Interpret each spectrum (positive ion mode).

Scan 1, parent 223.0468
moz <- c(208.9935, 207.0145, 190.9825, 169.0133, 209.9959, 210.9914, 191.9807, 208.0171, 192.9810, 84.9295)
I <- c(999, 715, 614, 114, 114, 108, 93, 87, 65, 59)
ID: Reads as inorganic or metal-containing ion. This scan alone may not settle the call. Confidence 0.60. RT 3.0 min.

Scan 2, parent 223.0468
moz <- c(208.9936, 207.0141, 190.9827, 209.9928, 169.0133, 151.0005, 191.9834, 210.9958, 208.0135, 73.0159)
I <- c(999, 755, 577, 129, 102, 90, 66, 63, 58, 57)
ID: Reads as inorganic or metal-containing ion. This scan alone may not settle the call. Confidence 0.59. RT 4.6 min.

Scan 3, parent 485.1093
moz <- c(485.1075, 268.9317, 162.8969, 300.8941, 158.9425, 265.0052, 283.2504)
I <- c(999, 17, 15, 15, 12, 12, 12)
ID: Ion formula probably C22H22NaO11+. This scan alone may not settle the call. RT 6.4 min.

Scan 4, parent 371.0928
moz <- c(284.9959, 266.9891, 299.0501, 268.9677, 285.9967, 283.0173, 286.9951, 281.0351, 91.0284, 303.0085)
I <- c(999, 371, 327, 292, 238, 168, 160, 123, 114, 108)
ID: Probably not a sample metabolite as such: iron adduct ion, FeC14H23N2O6+. This scan alone may not settle the call. Confidence 0.72. RT 7.2 min.

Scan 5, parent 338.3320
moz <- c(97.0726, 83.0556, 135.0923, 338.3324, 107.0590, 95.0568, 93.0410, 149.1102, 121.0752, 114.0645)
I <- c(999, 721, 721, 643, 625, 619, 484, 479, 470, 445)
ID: Formula: undetermined. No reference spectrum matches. RT 8.0 min.

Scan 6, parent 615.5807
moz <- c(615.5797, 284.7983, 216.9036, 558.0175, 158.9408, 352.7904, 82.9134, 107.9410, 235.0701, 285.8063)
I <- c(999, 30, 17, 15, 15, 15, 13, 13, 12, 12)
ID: Reads as inorganic or metal-containing ion. This scan alone may not settle the call. Confidence 0.78. RT 9.2 min.

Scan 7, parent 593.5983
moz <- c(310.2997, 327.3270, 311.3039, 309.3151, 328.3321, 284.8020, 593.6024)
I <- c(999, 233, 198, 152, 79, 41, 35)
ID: Candidate ion formulas, none certain: C38H77N2O2+, score 0.23. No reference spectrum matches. RT 9.2 min.

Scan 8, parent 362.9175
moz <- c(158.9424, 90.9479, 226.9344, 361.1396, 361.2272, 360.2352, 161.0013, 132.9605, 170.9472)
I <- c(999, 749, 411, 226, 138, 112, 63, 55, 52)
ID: Reads as inorganic or metal-containing ion. Confidence 0.80. RT 9.7 min.

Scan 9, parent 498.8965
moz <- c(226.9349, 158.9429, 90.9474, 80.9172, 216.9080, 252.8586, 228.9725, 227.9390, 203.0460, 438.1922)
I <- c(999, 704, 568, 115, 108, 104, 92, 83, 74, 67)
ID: Reads as inorganic or metal-containing ion. Confidence 0.80. RT 9.8 min.

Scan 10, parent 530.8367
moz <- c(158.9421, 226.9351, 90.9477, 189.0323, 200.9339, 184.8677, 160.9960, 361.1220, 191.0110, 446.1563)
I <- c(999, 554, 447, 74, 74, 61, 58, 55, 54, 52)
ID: Reads as inorganic or metal-containing ion. Confidence 0.80. RT 9.8 min.

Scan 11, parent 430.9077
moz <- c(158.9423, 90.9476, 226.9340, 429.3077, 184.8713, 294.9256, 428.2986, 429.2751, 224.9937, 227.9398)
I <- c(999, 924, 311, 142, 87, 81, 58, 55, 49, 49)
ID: Reads as inorganic or metal-containing ion. Confidence 0.80. RT 9.8 min.

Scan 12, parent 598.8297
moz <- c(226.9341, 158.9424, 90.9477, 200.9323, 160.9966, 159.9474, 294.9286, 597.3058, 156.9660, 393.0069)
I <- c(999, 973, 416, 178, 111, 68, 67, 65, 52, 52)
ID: Reads as inorganic or metal-containing ion. Confidence 0.80. RT 9.9 min.

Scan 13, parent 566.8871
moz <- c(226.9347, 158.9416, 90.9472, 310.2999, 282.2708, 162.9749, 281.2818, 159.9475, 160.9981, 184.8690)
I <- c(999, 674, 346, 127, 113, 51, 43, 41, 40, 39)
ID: Reads as inorganic or metal-containing ion. Confidence 0.80. RT 10.0 min.

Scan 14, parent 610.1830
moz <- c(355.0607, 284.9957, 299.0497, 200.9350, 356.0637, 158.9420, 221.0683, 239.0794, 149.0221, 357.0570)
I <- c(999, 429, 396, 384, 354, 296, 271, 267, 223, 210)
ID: Ion formula probably C27H32NO15+. Confidence 0.53. RT 10.0 min.
Peaks:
357.0570 = C18H13O8+
149.0221 = C8H5O3+

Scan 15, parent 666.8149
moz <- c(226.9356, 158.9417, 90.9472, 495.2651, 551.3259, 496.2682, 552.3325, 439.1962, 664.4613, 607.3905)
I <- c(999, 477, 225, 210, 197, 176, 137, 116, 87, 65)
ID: Reads as inorganic or metal-containing ion. This scan alone may not settle the call. Confidence 0.78. RT 10.1 min.

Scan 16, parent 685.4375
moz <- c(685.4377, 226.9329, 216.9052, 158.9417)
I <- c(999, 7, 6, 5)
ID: The ion is C42H63NaO4P+. Another ion of the same compound would help confirm this. RT 10.1 min.

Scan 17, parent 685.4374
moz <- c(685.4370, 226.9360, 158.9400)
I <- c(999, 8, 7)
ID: The ion is C42H63NaO4P+. Another ion of the same compound would help confirm this. RT 10.1 min.

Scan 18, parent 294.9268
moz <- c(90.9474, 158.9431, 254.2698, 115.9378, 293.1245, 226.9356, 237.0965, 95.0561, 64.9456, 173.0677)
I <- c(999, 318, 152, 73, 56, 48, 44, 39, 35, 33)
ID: Reads as inorganic or metal-containing ion. Confidence 0.80. RT 10.2 min.

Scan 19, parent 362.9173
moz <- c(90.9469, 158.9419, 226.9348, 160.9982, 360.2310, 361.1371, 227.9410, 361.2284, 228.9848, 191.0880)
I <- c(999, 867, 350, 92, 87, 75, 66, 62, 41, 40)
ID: Reads as inorganic or metal-containing ion. Confidence 0.80. RT 10.3 min.

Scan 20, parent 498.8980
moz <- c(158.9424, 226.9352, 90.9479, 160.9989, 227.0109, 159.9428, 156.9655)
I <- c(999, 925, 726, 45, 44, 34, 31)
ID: Reads as inorganic or metal-containing ion. Confidence 0.80. RT 10.4 min.

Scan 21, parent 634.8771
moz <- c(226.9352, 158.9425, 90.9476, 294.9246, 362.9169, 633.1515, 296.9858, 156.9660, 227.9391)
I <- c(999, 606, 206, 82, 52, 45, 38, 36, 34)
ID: Reads as inorganic or metal-containing ion. Confidence 0.80. RT 10.4 min.

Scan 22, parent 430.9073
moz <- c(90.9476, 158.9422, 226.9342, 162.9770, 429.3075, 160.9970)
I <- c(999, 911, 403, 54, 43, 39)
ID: Reads as inorganic or metal-containing ion. Confidence 0.80. RT 10.5 min.

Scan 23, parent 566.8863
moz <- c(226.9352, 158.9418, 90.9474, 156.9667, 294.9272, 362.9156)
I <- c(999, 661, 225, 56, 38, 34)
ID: Reads as inorganic or metal-containing ion. Confidence 0.80. RT 10.5 min.

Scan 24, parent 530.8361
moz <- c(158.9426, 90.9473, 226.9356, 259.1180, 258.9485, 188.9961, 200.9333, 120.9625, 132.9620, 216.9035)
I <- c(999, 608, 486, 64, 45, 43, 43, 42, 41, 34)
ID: Reads as inorganic or metal-containing ion. Confidence 0.80. RT 10.6 min.

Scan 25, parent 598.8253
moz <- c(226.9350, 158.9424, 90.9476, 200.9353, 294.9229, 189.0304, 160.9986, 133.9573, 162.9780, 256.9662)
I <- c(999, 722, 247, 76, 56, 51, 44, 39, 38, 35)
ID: Reads as inorganic or metal-containing ion. Confidence 0.80. RT 10.6 min.

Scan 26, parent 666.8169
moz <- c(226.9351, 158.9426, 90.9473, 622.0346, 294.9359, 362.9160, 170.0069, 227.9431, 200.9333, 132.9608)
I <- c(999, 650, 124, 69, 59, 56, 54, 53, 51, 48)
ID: Reads as inorganic or metal-containing ion. Confidence 0.80. RT 10.7 min.

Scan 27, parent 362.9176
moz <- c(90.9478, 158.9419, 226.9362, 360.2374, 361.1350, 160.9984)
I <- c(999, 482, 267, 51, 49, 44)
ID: Reads as inorganic or metal-containing ion. Confidence 0.80. RT 10.9 min.

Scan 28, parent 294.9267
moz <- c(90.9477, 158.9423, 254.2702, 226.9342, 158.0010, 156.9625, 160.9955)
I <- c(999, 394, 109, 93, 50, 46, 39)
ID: Reads as inorganic or metal-containing ion. Confidence 0.80. RT 10.9 min.

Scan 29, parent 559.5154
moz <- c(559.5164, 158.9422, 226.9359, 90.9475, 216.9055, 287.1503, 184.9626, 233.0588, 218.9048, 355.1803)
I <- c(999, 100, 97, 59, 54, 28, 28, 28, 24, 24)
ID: Reads as inorganic or metal-containing ion. Confidence 0.80. RT 10.9 min.

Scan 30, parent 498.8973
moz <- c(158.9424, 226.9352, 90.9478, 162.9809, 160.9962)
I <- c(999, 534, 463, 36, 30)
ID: Reads as inorganic or metal-containing ion. Confidence 0.80. RT 11.0 min.

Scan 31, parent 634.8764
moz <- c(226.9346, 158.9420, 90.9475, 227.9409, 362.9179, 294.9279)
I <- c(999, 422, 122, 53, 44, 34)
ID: Reads as inorganic or metal-containing ion. Confidence 0.80. RT 11.0 min.

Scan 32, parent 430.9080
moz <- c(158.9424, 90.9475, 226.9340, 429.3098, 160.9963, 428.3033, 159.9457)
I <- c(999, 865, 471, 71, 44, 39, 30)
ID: Reads as inorganic or metal-containing ion. Confidence 0.80. RT 11.1 min.

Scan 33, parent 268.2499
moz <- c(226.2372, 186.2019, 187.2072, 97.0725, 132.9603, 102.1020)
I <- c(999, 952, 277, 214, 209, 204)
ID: Losses from the precursor: C2H2O to 226.2372. Formula: undetermined. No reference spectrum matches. RT 11.3 min.

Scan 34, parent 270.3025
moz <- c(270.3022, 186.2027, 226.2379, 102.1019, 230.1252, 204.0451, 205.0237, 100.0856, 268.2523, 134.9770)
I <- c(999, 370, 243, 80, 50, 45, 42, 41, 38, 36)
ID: Formula: undetermined. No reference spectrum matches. RT 11.3 min.

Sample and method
Study organism: Rivulariaceae
Instrument: maXis
Study design: Extracts and solid-phase extraction (SPE) fractions of cyanobacteria (Rivulariaceae) were analysed by LC-MS/MS for molecular networking. The runs include crude extracts, SPE fractions, methanol blanks and QC samples; no treatment comparison is designed.
Sample: method: C18 reversed phase LC-MS/MS, maXis Q-TOF, ESI
Data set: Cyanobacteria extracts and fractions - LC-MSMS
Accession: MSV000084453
